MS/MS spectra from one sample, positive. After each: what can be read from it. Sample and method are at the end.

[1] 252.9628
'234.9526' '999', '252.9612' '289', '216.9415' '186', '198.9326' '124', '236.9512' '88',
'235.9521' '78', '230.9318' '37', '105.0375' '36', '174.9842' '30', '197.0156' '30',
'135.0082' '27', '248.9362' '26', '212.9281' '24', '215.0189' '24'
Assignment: Reads as inorganic or metal-containing ion. tR 5 s.

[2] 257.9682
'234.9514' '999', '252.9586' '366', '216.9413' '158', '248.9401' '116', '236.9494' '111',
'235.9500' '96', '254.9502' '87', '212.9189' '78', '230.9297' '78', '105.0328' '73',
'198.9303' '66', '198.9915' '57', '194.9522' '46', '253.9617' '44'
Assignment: Reads as inorganic or metal-containing ion. tR 6 s.

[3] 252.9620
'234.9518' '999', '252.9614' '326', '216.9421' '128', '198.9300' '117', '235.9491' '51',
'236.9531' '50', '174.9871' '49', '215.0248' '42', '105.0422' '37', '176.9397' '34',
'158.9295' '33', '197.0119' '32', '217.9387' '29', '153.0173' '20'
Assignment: Reads as inorganic or metal-containing ion. tR 6 s.

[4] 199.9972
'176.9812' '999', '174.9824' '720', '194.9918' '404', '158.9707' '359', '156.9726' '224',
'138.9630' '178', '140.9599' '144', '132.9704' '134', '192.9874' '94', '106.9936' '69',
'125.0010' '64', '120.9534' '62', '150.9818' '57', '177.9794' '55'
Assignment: Reads as inorganic or metal-containing ion. tR 9 s.

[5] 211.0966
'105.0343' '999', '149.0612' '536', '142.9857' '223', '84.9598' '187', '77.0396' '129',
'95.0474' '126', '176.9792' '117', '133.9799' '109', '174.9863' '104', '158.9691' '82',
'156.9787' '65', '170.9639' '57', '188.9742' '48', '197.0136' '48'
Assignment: [M+H]+ of C11H14O4, probably 2-(2-Hydroxyethoxy)ethyl benzoate, O=C(OCCOCCO)c1ccccc1. tR 11 s.
Ranked candidates for C11H14O4 [M+H]+: 2-(2-Hydroxyethoxy)ethyl benzoate, O=C(OCCOCCO)c1ccccc1: 0.72; other: 0.28
Peaks: m/z 77.0396 C6H5+ phenyl; m/z 95.0474 C6H7O+; m/z 105.0343 C7H5O+ benzoyl; m/z 149.0612 C9H9O2+

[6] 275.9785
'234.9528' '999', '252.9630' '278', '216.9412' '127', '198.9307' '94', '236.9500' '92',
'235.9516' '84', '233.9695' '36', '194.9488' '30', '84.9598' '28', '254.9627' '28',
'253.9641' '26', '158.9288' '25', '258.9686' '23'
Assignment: Reads as inorganic or metal-containing ion. tR 11 s.

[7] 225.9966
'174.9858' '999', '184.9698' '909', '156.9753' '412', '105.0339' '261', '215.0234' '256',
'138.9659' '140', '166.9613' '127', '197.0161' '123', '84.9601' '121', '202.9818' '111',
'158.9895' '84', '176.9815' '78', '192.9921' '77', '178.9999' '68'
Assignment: Reads as inorganic or metal-containing ion. tR 13 s.

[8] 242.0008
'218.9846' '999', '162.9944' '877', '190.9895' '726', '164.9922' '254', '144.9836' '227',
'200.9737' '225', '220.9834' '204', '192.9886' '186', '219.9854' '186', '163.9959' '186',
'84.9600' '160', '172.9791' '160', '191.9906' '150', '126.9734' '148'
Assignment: Reads as inorganic or metal-containing ion. tR 14 s.

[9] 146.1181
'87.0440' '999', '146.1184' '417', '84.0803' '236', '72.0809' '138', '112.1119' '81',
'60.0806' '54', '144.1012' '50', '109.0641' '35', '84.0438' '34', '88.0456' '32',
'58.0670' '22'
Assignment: Tentatively Acetylcholine, CC(=O)OCC[N+](C)(C)C (C7H16NO2, [M]+). tR 16 s.
Ranked candidates for C7H16NO2 [M]+: Acetylcholine, CC(=O)OCC[N+](C)(C)C: 0.56; Deoxycarnitine, C[N+](C)(C)CCCC(=O)O: 0.09; other: 0.35
Peaks: m/z 60.0806 C3H10N+; m/z 72.0809 C4H10N+; m/z 84.0803 C5H10N+; m/z 87.0440 C4H7O2+; m/z 146.1184 C7H16NO2+ precursor

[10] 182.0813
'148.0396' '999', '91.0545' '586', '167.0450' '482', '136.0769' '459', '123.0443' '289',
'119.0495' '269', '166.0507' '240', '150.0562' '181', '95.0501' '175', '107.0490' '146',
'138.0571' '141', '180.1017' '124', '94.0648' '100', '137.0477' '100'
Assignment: Ion C9H12NO3+, likely [M+H]+ of C9H11NO3; structure open. A better scan would help confirm this. tR 24 s.
Peaks: m/z 91.0545 C7H7+; m/z 94.0648 C6H8N+; m/z 95.0501 C6H7O+; m/z 107.0490 C7H7O+; m/z 119.0495 C8H7O+; m/z 123.0443 C7H7O2+; m/z 136.0769 C8H10NO+; m/z 148.0396 C8H6NO2+; m/z 150.0562 C8H8NO2+; m/z 166.0507 C8H8NO3+

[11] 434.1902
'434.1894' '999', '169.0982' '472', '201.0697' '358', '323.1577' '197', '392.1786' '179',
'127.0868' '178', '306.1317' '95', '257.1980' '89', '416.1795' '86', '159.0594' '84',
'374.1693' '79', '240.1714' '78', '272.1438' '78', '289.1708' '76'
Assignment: Ion C17H32N5O4S2+, likely [M+H]+ of C17H31N5O4S2; structure open. A better scan would help confirm this. tR 25 s.
Peaks: m/z 127.0868 C6H11N2O+; m/z 159.0594 C6H11N2OS+; m/z 169.0982 C8H13N2O2+; m/z 240.1714 C12H22N3O2+; m/z 257.1980 C12H25N4O2+; m/z 272.1438 C12H22N3O2S+; m/z 289.1708 C12H25N4O2S+; m/z 306.1317 C12H24N3O2S2+; m/z 374.1693 C15H28N5O2S2+; m/z 392.1786 C15H30N5O3S2+; m/z 416.1795 C17H30N5O3S2+; m/z 434.1894 C17H32N5O4S2+ precursor

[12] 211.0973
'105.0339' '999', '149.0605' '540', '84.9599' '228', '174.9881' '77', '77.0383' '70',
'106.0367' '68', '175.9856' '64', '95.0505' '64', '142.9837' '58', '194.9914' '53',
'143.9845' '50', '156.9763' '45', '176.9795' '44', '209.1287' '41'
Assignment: Tentatively 2-(2-Hydroxyethoxy)ethyl benzoate, O=C(OCCOCCO)c1ccccc1 (C11H14O4, [M+H]+). Class: Benzene and substituted derivatives. A better scan would help confirm this. tR 42 s.
Ranked candidates for C11H14O4 [M+H]+: 2-(2-Hydroxyethoxy)ethyl benzoate, O=C(OCCOCCO)c1ccccc1: 0.68; other: 0.32
Peaks: m/z 77.0383 C6H5+; m/z 95.0505 C6H7O+; m/z 105.0339 C7H5O+; m/z 149.0605 C9H9O2+

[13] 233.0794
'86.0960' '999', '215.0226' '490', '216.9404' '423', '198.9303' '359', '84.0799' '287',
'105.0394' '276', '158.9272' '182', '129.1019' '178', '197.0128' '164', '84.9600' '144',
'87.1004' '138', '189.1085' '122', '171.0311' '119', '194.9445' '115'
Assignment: Small ions: 86.0960 C5H12N+, 84.0799 C5H10N+. Possible markers: 86.0960 (leucine or isoleucine immonium), 84.0799 (lysine or pipecolate immonium). tR 45 s.

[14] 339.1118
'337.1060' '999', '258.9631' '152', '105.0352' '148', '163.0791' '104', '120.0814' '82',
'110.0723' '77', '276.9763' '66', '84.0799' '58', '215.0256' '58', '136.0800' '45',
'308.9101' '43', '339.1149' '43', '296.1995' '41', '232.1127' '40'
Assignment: Precursor loses C6H8O6 to 163.0791. Small ions: 84.0799 C5H10N+. tR 49 s.

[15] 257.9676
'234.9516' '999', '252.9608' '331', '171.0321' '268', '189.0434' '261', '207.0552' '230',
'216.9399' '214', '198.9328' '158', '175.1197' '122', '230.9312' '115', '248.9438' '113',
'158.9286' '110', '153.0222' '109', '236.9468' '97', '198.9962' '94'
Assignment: Reads as inorganic or metal-containing ion. A better scan would help confirm this. tR 49 s.

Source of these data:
Species: Homo sapiens
Acquired on: impact
Preparation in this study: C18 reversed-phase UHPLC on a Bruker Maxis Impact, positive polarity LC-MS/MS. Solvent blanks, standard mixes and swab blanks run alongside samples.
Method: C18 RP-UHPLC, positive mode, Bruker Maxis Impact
Material: Urine
Project: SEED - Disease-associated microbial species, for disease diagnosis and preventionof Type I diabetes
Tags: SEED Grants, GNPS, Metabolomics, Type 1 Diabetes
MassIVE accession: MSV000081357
